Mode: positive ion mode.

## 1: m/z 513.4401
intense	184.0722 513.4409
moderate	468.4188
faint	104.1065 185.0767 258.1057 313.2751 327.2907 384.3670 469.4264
Mass differences fit CH3NO to 468.4188. Small ions: 104.1065 C5H14NO+. Often a marker: 104.1065 (choline); isomers are possible. No formula scored well. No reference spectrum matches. It comes off at 246 s.

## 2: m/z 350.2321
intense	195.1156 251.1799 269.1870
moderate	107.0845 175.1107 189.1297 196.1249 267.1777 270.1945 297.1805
Ion C20H32NO4+, likely [M+NH4]+ of C20H28O4; structure open. Some main peaks are unassigned, so the spectrum may be mixed. It comes off at 152 s.

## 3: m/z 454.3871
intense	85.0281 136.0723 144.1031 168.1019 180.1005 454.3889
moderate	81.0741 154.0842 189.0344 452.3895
Small ions: 168.1019 C9H14NO2+, 85.0281 C4H5O2+. No formula scored well. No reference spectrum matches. It comes off at 298 s.

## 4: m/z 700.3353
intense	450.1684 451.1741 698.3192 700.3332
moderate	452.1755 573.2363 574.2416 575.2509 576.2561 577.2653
Ion C35H50N5O8S+, likely [M+H]+ of C35H49N5O8S; structure open. This scan alone may not settle the call. Estimated probability 0.72. It comes off at 130 s.
Peaks:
- 700.3332 C35H50N5O8S+ precursor
- 576.2561 C33H38NO8+
- 575.2509 C28H39N4O7S+
- 574.2416 C28H38N4O7S+•
- 573.2363 C28H37N4O7S+
- 451.1741 C26H27O7+
- 450.1684 C21H28N3O6S+

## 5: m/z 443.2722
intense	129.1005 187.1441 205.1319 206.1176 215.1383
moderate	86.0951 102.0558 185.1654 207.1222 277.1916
No formula scored well. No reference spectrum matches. It comes off at 117 s.

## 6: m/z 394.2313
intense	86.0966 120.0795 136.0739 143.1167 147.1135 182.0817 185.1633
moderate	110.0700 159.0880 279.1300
Ion formula probably C20H32N3O5+. This scan alone may not settle the call. Estimated probability 0.68. It comes off at 110 s.
Peaks:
- 185.1633 C10H21N2O+
- 143.1167 C7H15N2O+
- 120.0795 C8H10N+
- 110.0700 C5H8N3+
- 86.0966 C5H12N+
Possible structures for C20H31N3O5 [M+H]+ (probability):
- Ile-Val-Tyr, CCC(C)C(N)C(=O)NC(C(=O)NC(Cc1ccc(O)cc1)C(=O)O)C(C)C, p=0.10
- Val-Ile-Tyr, CCC(C)C(NC(=O)C(N)C(C)C)C(=O)NC(Cc1ccc(O)cc1)C(=O)O, p=0.07
- Leu-Val-Tyr, CC(C)CC(N)C(=O)NC(C(=O)NC(Cc1ccc(O)cc1)C(=O)O)C(C)C, p=0.05
- Val-Leu-Tyr, CC(C)CC(NC(=O)C(N)C(C)C)C(=O)NC(Cc1ccc(O)cc1)C(=O)O, p=0.03
- not listed, p=0.75

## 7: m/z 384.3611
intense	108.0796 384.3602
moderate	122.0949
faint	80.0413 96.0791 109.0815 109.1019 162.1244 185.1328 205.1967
Ion formula probably C27H46N+. This scan alone may not settle the call. It comes off at 310 s.

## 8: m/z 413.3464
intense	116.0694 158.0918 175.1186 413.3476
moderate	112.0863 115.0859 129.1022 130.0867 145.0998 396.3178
Tentatively C16:0 N-Acyl Arginine, CCCCCCCCCCCCCCCC(=O)NC(CCCN=C(N)N)C(=O)O or a related isomer (C22H44N4O3, [M+H]+). Likely class: Carboxylic acids and derivatives. Estimated probability 0.66. It comes off at 208 s.
Peaks:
- 413.3476 C22H45N4O3+ precursor
- 175.1186 C6H15N4O2+
- 158.0918 C6H12N3O2+
- 145.0998 C11H13+
- 130.0867 C6H12NO2+
- 129.1022 C6H13N2O+
- 116.0694 C5H10NO2+
- 115.0859 C5H11N2O+
- 112.0863 C5H10N3+
Possible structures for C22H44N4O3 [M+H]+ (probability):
- C16:0 N-Acyl Arginine, CCCCCCCCCCCCCCCC(=O)NC(CCCN=C(N)N)C(=O)O, p=0.24
- not listed, p=0.76

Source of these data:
Source: Mus musculus
Acquired on: impact
Sample: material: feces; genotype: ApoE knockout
Study: ApoE-Knockout Mice Hypoxia Antibiotics
